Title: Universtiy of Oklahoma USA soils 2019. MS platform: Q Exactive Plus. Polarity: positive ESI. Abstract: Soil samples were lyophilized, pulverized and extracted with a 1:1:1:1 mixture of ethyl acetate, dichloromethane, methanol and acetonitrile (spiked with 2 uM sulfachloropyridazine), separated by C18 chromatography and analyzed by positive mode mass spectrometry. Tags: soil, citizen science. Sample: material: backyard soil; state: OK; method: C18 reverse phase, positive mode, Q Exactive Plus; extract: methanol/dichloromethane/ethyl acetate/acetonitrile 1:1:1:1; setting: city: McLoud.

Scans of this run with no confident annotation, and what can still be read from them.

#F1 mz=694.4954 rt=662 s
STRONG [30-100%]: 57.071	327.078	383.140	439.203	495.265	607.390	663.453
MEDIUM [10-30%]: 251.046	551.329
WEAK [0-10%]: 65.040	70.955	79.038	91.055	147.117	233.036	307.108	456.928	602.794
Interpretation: Neutral losses: CH5N to 663.453. By mass alone: 91.055 C7H7+, 57.071 C4H9+. No confident formula. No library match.

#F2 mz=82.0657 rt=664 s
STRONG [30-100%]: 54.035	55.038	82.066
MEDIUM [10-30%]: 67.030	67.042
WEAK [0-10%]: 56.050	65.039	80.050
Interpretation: Neutral losses: C2H4 to 54.035. Likely formula C5H7N ([M+H]+, ion C5H8N+).

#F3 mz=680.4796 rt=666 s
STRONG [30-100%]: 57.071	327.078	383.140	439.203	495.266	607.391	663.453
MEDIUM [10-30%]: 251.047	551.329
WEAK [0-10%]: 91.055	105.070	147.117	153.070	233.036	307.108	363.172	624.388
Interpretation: Neutral losses: NH3 to 663.453. [M+NH4]+ of C42H63O4P, probably Tris(2,4-di-tert-butylphenyl)phosphate, CC(C)(C)c1ccc(OP(=O)(Oc2ccc(C(C)(C)C)cc2C(C)(C)C)Oc2ccc(C(C)(C)C)cc2C(C)(C)C)c(C(C)(C)C)c1.
Possible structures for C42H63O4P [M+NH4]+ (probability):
Tris(2,4-di-tert-butylphenyl)phosphate, CC(C)(C)c1ccc(OP(=O)(Oc2ccc(C(C)(C)C)cc2C(C)(C)C)Oc2ccc(C(C)(C)C)cc2C(C)(C)C)c(C(C)(C)C)c1: 71%
something else: 29%

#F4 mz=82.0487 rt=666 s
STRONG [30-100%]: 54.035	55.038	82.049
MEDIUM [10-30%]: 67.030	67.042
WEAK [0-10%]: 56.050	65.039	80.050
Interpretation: Neutral losses: HCN to 55.038. No confident formula. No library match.

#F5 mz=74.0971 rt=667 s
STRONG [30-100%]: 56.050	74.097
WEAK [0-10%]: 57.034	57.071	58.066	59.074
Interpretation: Tentative composition C4H12N+.

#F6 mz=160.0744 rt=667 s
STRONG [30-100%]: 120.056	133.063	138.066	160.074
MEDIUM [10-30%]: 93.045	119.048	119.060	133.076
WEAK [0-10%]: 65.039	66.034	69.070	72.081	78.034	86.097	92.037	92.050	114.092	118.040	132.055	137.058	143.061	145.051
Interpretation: Neutral losses: HCN to 133.063. By mass alone: 119.060 C7H7N2+, 93.045 C5H5N2+, 92.050 C6H6N+. No confident formula. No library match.

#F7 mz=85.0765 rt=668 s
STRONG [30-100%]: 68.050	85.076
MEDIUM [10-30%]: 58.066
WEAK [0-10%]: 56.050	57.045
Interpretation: Neutral losses: NH3 to 68.050, HCN to 58.066, C2H4 to 57.045. Likely formula C4H8N2 ([M+H]+, ion C4H9N2+).
Possible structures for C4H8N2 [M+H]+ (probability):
4-aminobutanenitrile, N#CCCCN: 6%
2-methylpropane-1,3-diimine, CC(C=N)C=N: 4%
something else: 90%

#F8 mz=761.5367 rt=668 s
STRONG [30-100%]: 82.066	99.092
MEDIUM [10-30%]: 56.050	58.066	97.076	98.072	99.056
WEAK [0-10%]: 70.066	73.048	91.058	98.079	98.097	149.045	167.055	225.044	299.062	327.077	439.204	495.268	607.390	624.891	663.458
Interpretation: By mass alone: 99.092 C5H11N2+, 82.066 C5H8N+, 56.050 C3H6N+. No confident formula. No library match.

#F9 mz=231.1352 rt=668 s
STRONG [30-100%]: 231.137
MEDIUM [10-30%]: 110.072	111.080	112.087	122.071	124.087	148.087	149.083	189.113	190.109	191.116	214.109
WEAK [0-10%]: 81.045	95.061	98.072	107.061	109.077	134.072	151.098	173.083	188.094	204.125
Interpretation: Neutral losses: NH3 to 214.109, HCN to 204.125. Tentative composition C11H15N6+. This ion alone may not settle the call.

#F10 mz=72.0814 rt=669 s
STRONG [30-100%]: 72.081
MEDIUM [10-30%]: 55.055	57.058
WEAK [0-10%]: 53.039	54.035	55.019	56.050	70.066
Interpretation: Neutral losses: NH3 to 55.055. Likely formula C4H9N ([M+H]+, ion C4H10N+).
Possible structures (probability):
Pyrrolidine, C1CCNC1 as [M+H]+: 42%
1-amino-2-methylpropan-2-ol, CC(C)(O)CN as [M+H-H2O]+: 5%
something else: 53%

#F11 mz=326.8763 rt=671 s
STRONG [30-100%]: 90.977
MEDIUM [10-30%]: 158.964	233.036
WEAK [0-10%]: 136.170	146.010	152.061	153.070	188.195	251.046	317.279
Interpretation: Likely salt cluster ion: C2H4O4Cl2F3Na3K+.

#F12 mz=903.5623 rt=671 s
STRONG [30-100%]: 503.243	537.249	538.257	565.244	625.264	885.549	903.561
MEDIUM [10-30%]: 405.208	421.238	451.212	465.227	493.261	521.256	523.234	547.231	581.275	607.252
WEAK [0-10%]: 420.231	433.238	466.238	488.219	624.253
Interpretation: Tentatively C=Cc1c(C)c2cc3nc(c4c5nc(cc6[nH]c(cc1[nH]2)c(C)c6CC)C(C)=C5C(=O)OC4(O)C(=O)OC)C(CCC(=O)OCC=C(C)CCCC(C)CCCC(C)CCCC(C)C)C3C or a related isomer (C55H74N4O7, [M+H]+).
Possible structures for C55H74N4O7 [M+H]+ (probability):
C=Cc1c(C)c2cc3nc(c4c5nc(cc6[nH]c(cc1[nH]2)c(C)c6CC)C(C)=C5C(=O)OC4(O)C(=O)OC)C(CCC(=O)OCC=C(C)CCCC(C)CCCC(C)CCCC(C)C)C3C: 59%
something else: 41%

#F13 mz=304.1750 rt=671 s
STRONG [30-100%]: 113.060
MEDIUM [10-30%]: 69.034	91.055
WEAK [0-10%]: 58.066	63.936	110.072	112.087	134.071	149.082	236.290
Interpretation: [M+NH4]+ of C14H22O6, probably C=C(C)C(=O)OCCOCCOCCOC(=O)C(=C)C. Class: Carboxylic acids and derivatives.
Possible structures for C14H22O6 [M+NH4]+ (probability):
C=C(C)C(=O)OCCOCCOCCOC(=O)C(=C)C: 75%
something else: 25%

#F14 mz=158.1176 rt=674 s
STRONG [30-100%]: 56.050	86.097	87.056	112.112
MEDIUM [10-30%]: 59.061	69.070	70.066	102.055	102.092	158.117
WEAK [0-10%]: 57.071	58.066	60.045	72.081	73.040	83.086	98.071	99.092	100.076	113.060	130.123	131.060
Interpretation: Neutral losses: CH2O2 to 112.112, C4H8 to 102.055. Likely formula C8H15NO2 ([M+H]+, ion C8H16NO2+).
Possible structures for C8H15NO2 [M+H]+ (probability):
2-(ethenylamino)-4-methylpentanoic acid, C=CNC(CC(C)C)C(=O)O: 13%
2-methyl-4-(2-methylpropyl)-1,3-oxazolidin-5-one, CC(C)CC1NC(C)OC1=O: 4%
something else: 83%

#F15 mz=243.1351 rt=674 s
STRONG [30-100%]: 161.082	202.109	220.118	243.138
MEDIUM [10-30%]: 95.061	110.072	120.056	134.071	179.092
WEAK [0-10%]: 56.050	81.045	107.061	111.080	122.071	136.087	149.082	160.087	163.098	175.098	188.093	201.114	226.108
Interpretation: By mass alone: 134.071 C7H8N3+, 107.061 C6H7N2+, 95.061 C5H7N2+. No confident formula. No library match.
